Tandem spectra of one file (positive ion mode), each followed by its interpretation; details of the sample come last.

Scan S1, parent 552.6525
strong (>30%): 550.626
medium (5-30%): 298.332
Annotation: Likely inorganic or metal-containing ion. A better scan would help confirm this. Estimated probability 0.65. RT = 9.7 min

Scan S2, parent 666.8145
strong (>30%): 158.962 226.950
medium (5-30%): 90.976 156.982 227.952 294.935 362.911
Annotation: Likely inorganic or metal-containing ion. Estimated probability 0.80. RT = 11.8 min

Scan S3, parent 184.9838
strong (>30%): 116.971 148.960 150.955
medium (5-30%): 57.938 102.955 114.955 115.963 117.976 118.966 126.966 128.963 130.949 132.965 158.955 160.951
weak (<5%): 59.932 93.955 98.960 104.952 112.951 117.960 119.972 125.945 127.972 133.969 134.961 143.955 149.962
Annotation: Likely inorganic or metal-containing ion. Estimated probability 0.80. RT = 12.2 min

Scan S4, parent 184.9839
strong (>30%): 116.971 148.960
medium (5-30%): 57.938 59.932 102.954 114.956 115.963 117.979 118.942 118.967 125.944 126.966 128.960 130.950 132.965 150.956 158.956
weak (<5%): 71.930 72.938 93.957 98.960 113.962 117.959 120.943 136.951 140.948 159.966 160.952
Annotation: Likely inorganic or metal-containing ion. Estimated probability 0.80. RT = 12.2 min

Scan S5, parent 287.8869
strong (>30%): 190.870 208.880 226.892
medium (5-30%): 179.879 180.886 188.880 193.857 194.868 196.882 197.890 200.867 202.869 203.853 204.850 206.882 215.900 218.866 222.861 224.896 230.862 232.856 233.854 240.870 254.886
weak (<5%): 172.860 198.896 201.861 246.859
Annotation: Likely inorganic or metal-containing ion. Estimated probability 0.80. RT = 12.4 min

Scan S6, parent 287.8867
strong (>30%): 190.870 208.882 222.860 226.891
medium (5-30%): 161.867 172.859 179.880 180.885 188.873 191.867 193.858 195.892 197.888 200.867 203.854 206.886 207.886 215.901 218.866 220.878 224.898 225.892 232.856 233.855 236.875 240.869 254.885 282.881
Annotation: Likely inorganic or metal-containing ion. Estimated probability 0.80. RT = 12.4 min

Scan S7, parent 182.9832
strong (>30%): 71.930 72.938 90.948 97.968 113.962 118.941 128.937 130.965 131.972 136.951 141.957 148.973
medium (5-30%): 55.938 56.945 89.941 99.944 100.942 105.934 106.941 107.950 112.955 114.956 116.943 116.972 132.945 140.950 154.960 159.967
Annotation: Likely inorganic or metal-containing ion. Estimated probability 0.80. RT = 12.4 min

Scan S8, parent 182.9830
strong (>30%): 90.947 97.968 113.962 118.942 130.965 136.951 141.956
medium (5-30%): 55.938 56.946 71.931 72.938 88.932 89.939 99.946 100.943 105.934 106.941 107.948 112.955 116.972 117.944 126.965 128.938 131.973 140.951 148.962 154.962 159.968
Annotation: Likely inorganic or metal-containing ion. Estimated probability 0.80. RT = 12.5 min

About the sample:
MS platform: impact
Study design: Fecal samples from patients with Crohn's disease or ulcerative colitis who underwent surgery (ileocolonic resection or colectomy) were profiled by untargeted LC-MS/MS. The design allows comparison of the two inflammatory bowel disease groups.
This injection: run type: blank
Project: SEED Grants - IBD Fecal
Accession: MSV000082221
